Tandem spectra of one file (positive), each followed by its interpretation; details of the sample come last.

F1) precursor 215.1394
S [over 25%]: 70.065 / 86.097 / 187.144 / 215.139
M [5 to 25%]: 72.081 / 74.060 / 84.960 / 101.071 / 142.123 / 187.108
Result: Neutral losses: CO to 187.144, C2H4 to 187.108, C5H7NO3 to 86.097. Likely formula C10H18N2O3 ([M+H]+, ion C10H19N2O3+). Confidence 0.87. Retention 2.4 min.

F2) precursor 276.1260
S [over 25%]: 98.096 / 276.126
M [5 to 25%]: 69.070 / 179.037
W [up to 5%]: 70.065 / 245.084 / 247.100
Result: Main product ions: 179.037 C9H8ClN2+, 98.096 C6H12N+. Likely formula C15H18ClN3 ([M+H]+, ion C15H19ClN3+). Confidence 0.85. Retention 2.2 min.
Possible structures for C15H18ClN3 [M+H]+ (probability): N-(azepan-4-yl)-7-chloroquinolin-4-amine, Clc1ccc2c(NC3CCCNCC3)ccnc2c1 (14%); 7-chloro-N-(4-methylpiperidin-4-yl)quinolin-4-amine, CC1(Nc2ccnc3cc(Cl)ccc23)CCNCC1 (4%); not listed (82%)

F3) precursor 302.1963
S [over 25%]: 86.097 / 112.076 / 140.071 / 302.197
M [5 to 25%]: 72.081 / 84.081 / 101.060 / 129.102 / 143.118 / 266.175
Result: Neutral losses: 2 H2O to 266.175. Likely formula C15H27NO5 ([M+H]+, ion C15H28NO5+). A better scan would help confirm this. Confidence 0.83. Retention 2.5 min.

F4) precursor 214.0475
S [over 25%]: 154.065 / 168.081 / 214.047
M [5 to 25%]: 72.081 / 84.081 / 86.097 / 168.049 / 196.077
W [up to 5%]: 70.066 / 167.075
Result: Tentative composition C10H9NNaO3+. The call may need more than this one scan. Retention 2.3 min.

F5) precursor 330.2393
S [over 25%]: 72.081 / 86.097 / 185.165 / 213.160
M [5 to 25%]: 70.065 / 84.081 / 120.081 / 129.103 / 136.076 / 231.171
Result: Peaks explained: 213.160 C11H21N2O2+, 185.165 C10H21N2O+, 86.097 C5H12N+, 84.081 C5H10N+, 72.081 C4H10N+, 70.065 C4H8N+. Likely formula C16H31N3O4 ([M+H]+, ion C16H32N3O4+). Confidence 0.99. Retention 2.3 min.
Possible structures for C16H31N3O4 [M+H]+ (probability): Leu-Val-Val, CC(C)CC(N)C(=O)NC(C(=O)NC(C(=O)O)C(C)C)C(C)C (11%); Ile-Val-Val, CCC(C)C(N)C(=O)NC(C(=O)NC(C(=O)O)C(C)C)C(C)C (5%); Val-Ile-Val, CCC(C)C(NC(=O)C(N)C(C)C)C(=O)NC(C(=O)O)C(C)C (5%); Val-Leu-Val, CC(C)CC(NC(=O)C(N)C(C)C)C(=O)NC(C(=O)O)C(C)C (3%); not listed (76%)

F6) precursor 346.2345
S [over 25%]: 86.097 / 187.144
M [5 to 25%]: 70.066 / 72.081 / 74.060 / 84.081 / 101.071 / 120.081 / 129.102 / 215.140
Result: Tentatively Thr-Leu-Ile, CCC(C)C(NC(=O)C(CC(C)C)NC(=O)C(N)C(C)O)C(=O)O or a related isomer (C16H31N3O5, [M+H]+). Confidence 0.52. Retention 2.4 min.
Possible structures for C16H31N3O5 [M+H]+ (probability): Thr-Ile-Ile, CCC(C)C(NC(=O)C(NC(=O)C(N)C(C)O)C(C)CC)C(=O)O (18%); Thr-Leu-Ile, CCC(C)C(NC(=O)C(CC(C)C)NC(=O)C(N)C(C)O)C(=O)O (5%); Thr-Ile-Leu, CCC(C)C(NC(=O)C(N)C(C)O)C(=O)NC(CC(C)C)C(=O)O (4%); not listed (73%)

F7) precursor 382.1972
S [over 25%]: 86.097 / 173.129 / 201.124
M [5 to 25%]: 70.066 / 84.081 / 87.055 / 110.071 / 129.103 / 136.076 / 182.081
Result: Fragment formulas: 201.124 C9H17N2O3+, 182.081 C9H12NO3+, 173.129 C8H17N2O2+, 86.097 C5H12N+. Likely formula C18H27N3O6 ([M+H]+, ion C18H28N3O6+). Confidence 1.00. Retention 2.1 min.
Possible structures for C18H27N3O6 [M+H]+ (probability): Ser-Leu-Tyr, CC(C)CC(NC(=O)C(N)CO)C(=O)NC(Cc1ccc(O)cc1)C(=O)O (30%); Ser-Ile-Tyr, CCC(C)C(NC(=O)C(N)CO)C(=O)NC(Cc1ccc(O)cc1)C(=O)O (12%); not listed (58%)

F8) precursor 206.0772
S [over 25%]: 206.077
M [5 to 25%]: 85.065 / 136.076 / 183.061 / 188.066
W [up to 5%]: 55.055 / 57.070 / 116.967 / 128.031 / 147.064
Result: Neutral losses: H2O to 188.066. Small ions: 136.076 C8H10NO+, 85.065 C5H9O+. Often a marker: 136.076 (tyrosine immonium); isomers are possible. Retention 2.5 min.

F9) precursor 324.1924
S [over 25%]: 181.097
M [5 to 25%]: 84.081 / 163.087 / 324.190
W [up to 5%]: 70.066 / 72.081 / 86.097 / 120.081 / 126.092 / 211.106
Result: Small ions: 84.081 C5H10N+. Formula candidates: C16H26N3O4+ (89% of fragment height). Top candidate: [M+H]+ of C16H25N3O4. Retention 2.5 min.

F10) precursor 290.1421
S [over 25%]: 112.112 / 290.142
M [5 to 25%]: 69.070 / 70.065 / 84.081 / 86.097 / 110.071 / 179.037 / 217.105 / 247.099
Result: Tentative composition C16H21ClN3+. A better scan would help confirm this. Confidence 0.81. Retention 2.2 min.
Possible structures (probability): Cletoquine, CC(CCCNCCO)Nc1ccnc2cc(Cl)ccc12 as [M+H-H2O]+ (30%); C=CNCCCC(C)Nc1ccnc2cc(Cl)ccc12 as [M+H]+ (in silico) (3%); not listed (67%)

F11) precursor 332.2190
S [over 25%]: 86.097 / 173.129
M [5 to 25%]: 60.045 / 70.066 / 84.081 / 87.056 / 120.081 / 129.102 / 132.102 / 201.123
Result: Fragment formulas: 201.123 C9H17N2O3+, 173.129 C8H17N2O2+, 86.097 C5H12N+. Tentatively Ser-Ile-Leu, CCC(C)C(NC(=O)C(N)CO)C(=O)NC(CC(C)C)C(=O)O or a related isomer (C15H29N3O5, [M+H]+). Confidence 0.51. Retention 2.5 min.
Possible structures for C15H29N3O5 [M+H]+ (probability): Ser-Ile-Ile, CCC(C)C(NC(=O)C(NC(=O)C(N)CO)C(C)CC)C(=O)O (16%); Ser-Ile-Leu, CCC(C)C(NC(=O)C(N)CO)C(=O)NC(CC(C)C)C(=O)O (10%); Ser-Leu-Leu, CC(C)CC(NC(=O)C(CC(C)C)NC(=O)C(N)CO)C(=O)O (4%); Ser-Leu-Ile, CCC(C)C(NC(=O)C(CC(C)C)NC(=O)C(N)CO)C(=O)O (4%); not listed (66%)

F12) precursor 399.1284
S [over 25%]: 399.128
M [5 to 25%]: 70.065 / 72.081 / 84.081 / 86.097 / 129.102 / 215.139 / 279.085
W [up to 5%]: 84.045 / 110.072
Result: Assigned ions: 129.102 C6H13N2O+, 86.097 C5H12N+, 84.081 C5H10N+, 84.045 C4H6NO+, 72.081 C4H10N+, 70.065 C4H8N+. Likely Riboflavin, Cc1cc2nc3c(=O)[nH]c(=O)nc-3n(CC(O)C(O)C(O)CO)c2cc1C (C17H20N4O6, [M+Na]+). Class: Pteridines and derivatives. Confidence 0.79. Retention 2.4 min.
Possible structures for C17H20N4O6 [M+Na]+ (probability): Riboflavin, Cc1cc2nc3c(=O)[nH]c(=O)nc-3n(CC(O)C(O)C(O)CO)c2cc1C (79%); not listed (21%)

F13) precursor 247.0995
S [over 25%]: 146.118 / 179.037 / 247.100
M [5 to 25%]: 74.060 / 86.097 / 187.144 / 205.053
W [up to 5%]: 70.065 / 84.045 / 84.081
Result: Neutral losses: C3H6 to 205.053, C5H8 to 179.037. Likely formula C14H15ClN2 ([M+H]+, ion C14H16ClN2+). Confidence 0.97. Retention 2.1 min.
Possible structures for C14H15ClN2 [M+H]+ (probability): 7-chloro-N-pent-4-en-2-ylquinolin-4-amine, C=CCC(C)Nc1ccnc2cc(Cl)ccc12 (25%); not listed (75%)

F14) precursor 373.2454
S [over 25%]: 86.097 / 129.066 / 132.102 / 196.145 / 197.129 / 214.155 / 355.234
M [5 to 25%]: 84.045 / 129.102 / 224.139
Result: Tentatively Gln-Leu-Ile, CCC(C)C(NC(=O)C(CC(C)C)NC(=O)C(N)CCC(N)=O)C(=O)O or a related isomer (C17H32N4O5, [M+H]+). Confidence 0.52. Retention 2.3 min.
Possible structures for C17H32N4O5 [M+H]+ (probability): Gln-Ile-Leu, CCC(C)C(NC(=O)C(N)CCC(N)=O)C(=O)NC(CC(C)C)C(=O)O (8%); Gln-Leu-Ile, CCC(C)C(NC(=O)C(CC(C)C)NC(=O)C(N)CCC(N)=O)C(=O)O (5%); Gln-Leu-Leu, CC(C)CC(NC(=O)C(CC(C)C)NC(=O)C(N)CCC(N)=O)C(=O)O (5%); not listed (82%)

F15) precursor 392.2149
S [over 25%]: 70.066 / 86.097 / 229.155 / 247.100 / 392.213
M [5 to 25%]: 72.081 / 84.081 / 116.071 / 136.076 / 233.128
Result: Tentative composition C18H31N3NaO5+. Another ion of the same compound would help confirm this. Confidence 0.69. Retention 2.4 min.

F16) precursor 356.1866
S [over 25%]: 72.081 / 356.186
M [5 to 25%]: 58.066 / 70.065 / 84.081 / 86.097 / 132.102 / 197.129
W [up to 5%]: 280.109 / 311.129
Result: Neutral losses: C2H7N to 311.129. Small ions: 86.097 C5H12N+, 72.081 C4H10N+, 58.066 C3H8N+. Often a marker: 86.097 (leucine or isoleucine immonium); isomers are possible. Formula candidates: C21H26NO4+ (81% of fragment height). Retention 2.4 min.

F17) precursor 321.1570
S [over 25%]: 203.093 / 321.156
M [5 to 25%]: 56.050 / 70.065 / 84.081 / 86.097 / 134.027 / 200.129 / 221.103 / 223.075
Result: Tentative composition C15H21N4O4+. A better scan would help confirm this. Confidence 0.64. Retention 2.1 min.

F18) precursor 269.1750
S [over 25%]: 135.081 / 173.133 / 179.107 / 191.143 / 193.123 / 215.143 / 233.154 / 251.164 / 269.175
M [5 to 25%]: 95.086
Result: Neutral losses: H2O to 251.164, 2 H2O to 233.154, 3 H2O to 215.143. Small ions: 135.081 C9H11O+, 95.086 C7H11+. Retention 2.3 min.

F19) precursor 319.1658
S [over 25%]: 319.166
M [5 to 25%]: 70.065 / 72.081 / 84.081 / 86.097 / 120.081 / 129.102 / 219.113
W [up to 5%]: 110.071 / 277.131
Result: Main product ions: 219.113 C12H15N2O2+, 84.081 C5H10N+. Tentative composition C17H23N2O4+. Confidence 0.68. Retention 2.1 min.

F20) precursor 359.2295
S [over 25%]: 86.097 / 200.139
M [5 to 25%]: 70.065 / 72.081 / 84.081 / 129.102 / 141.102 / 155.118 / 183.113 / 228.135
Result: Tentatively Asn-Ile-Leu, CCC(C)C(NC(=O)C(N)CC(N)=O)C(=O)NC(CC(C)C)C(=O)O or a related isomer (C16H30N4O5, [M+H]+). Confidence 0.51. Retention 2.4 min.

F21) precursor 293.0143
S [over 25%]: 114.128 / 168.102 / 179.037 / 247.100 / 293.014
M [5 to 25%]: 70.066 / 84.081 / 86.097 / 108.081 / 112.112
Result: Composition C9H10N4NaO2S2+; not identified further. Another ion of the same compound would help confirm this. Retention 2.4 min.

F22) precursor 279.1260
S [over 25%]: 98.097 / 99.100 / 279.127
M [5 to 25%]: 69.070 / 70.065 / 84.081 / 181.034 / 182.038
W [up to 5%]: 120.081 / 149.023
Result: Small ions: 98.097 C6H12N+, 70.065 C4H8N+, 69.070 C5H9+. Retention 2.2 min.

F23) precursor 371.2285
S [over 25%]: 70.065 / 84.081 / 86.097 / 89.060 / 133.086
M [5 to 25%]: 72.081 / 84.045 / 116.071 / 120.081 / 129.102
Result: Tentative composition C17H31N4O5+. Another ion of the same compound would help confirm this. Confidence 0.80. Retention 2.4 min.

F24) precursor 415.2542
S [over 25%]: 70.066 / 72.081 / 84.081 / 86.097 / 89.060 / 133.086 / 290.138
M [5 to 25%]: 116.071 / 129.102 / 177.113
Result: Small ions: 133.086 C6H13O3+, 89.060 C4H9O2+, 86.097 C5H12N+. Often a marker: 133.086 (polyethylene glycol unit), 89.060 (polyethylene glycol unit), 86.097 (leucine or isoleucine immonium); isomers are possible. Formula candidates: C19H35N4O6+ (93% of fragment height). Retention 2.5 min.

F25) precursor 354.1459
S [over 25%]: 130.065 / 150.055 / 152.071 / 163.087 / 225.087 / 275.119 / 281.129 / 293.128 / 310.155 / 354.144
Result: Neutral losses: CO2 to 310.155. Peaks explained: 152.071 C8H10NO2+, 150.055 C8H8NO2+. Likely formula C19H19N3O4 ([M+H]+, ion C19H20N3O4+). Confidence 0.87. Retention 2.4 min.
Possible structures for C19H19N3O4 [M+H]+ (probability): Cc1ncc(CO)c(C2NC(C(=O)O)Cc3c2[nH]c2ccccc32)c1O (46%); Cc1ncc(CO)c(C=NC(Cc2c[nH]c3ccccc23)C(=O)O)c1O (9%); O=C(O)C1=CC(=CC=NC(Cc2c[nH]c3ccccc23)C(=O)O)CCN1 (3%); not listed (42%)

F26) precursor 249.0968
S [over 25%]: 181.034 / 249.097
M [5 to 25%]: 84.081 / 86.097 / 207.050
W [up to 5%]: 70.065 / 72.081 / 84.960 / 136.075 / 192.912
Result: Neutral losses: C3H6 to 207.050, C5H8 to 181.034. Tentative composition C14H16ClN2+. What was isolated is the M+2 isotope of that ion. Retention 2.0 min.

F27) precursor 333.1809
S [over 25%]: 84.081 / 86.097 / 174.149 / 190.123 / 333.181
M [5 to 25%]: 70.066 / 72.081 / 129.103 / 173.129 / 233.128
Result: Tentative composition C18H25N2O4+. Confidence 0.75. Retention 2.4 min.
Possible structures for C18H24N2O4 [M+H]+ (probability): CC(C)C(NC(=O)Cc1ccccc1)C(=O)N1CCCC1C(=O)O (16%); not listed (84%)

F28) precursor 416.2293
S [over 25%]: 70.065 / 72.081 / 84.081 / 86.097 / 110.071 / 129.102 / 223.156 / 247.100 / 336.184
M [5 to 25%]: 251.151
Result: Assigned ions: 129.102 C6H13N2O+, 110.071 C5H8N3+, 86.097 C5H12N+, 84.081 C5H10N+, 72.081 C4H10N+, 70.065 C4H8N+. Composition C21H30N5O4+; not identified further. Confidence 0.98. Retention 2.3 min.

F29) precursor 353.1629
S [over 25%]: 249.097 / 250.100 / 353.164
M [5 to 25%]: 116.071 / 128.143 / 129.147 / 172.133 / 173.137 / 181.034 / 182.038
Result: Small ions: 172.133 C9H18NO2+, 128.143 C8H18N+, 116.071 C5H10NO2+. Retention 2.2 min.

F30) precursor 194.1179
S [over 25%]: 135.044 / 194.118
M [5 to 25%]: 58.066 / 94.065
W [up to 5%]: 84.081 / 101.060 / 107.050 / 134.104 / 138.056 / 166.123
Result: Neutral losses: C3H9N to 135.044. Tentatively (4-carboxyphenyl)methyl-trimethylazanium, C[N+](C)(C)Cc1ccc(C(=O)O)cc1 (C11H16NO2, [M]+). Confidence 0.55. Retention 2.4 min.
Possible structures for C11H16NO2 [M]+ (probability): (4-carboxyphenyl)methyl-trimethylazanium, C[N+](C)(C)Cc1ccc(C(=O)O)cc1 (55%); (3-carboxyphenyl)methyl-trimethylazanium, C[N+](C)(C)Cc1cccc(C(=O)O)c1 (6%); not listed (39%)

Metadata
Organism or sample type: Homo sapiens
Acquired on: Q Exactive
Time: 14 days before diet
Treatment: Rox diet
Clinical group: rheumatoid arthritis
Material: feces
Title: Pilot Data - Human Rheumatoid arthritis
